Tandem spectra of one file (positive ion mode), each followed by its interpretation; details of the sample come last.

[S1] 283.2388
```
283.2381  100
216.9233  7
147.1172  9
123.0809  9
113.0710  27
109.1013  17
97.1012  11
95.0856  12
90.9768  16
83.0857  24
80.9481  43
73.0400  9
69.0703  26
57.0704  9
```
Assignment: Small ions: 147.1172 C11H15+, 123.0809 C8H11O+, 113.0710 C5H9N2O+, 109.1013 C8H13+, 97.1012 C7H13+, 95.0856 C7H11+, 83.0857 C6H11+, 73.0400 C2H5N2O+, 69.0703 C5H9+, 57.0704 C4H9+. Retention 5.9 min.

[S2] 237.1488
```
237.1488  64 C14H21O3+ (precursor)
190.1595  20
181.0862  100 C10H13O3+
177.1274  9 C12H17O+
172.9777  37
159.1170  7 C12H15+
154.9675  7
149.9617  9
135.0808  41 C9H11O+
135.0442  11 C8H7O2+
131.9514  11
123.0807  16 C8H11O+
121.1015  8 C9H13+
90.9767  42
```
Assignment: Likely formula C14H20O3 ([M+H]+, ion C14H21O3+). Estimated probability 0.79. Retention 5.8 min.

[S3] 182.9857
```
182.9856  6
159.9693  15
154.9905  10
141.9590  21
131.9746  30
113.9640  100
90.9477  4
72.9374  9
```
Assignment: Reads as inorganic or metal-containing ion. Estimated probability 0.80. Retention 5.9 min.

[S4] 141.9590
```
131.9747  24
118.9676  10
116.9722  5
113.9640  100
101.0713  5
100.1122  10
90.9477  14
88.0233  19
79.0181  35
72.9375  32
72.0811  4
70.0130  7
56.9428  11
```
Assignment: Reads as inorganic or metal-containing ion. Estimated probability 0.80. Retention 5.9 min.

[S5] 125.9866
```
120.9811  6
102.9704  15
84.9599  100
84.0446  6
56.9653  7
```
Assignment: Reads as calcium adduct ion (CaC3H4NO2+). Estimated probability 0.65. Retention 5.9 min.

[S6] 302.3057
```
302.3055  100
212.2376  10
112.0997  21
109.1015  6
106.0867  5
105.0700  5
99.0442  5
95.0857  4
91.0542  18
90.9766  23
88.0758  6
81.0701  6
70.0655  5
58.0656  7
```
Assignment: Tentative composition C18H40NO2+. Retention 5.8 min.

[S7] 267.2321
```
226.2534  17
135.1171  42 C10H15+
123.1170  47 C9H15+
121.1014  28 C9H13+
109.1015  100 C8H13+
107.0855  35 C8H11+
97.1012  23 C7H13+
95.0857  28 C7H11+
90.9767  27
85.0649  22 C5H9O+
83.0857  43 C6H11+
69.0702  41 C5H9+
60.0448  20
57.0704  22 C4H9+
```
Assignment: Likely formula C17H30O2 ([M+H]+, ion C17H31O2+). Estimated probability 0.79. Retention 5.8 min.

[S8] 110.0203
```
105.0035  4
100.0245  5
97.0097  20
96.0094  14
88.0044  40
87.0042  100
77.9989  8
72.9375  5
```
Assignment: Reads as magnesium adduct ion (MgC2H4N3O+). Estimated probability 0.91. Retention 5.8 min.

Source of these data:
Source: Rattus norvegicus
Mass spectrometer: Q Exactive
Sex: female
Dataset: Nicotine Feeding Response Metabolomics
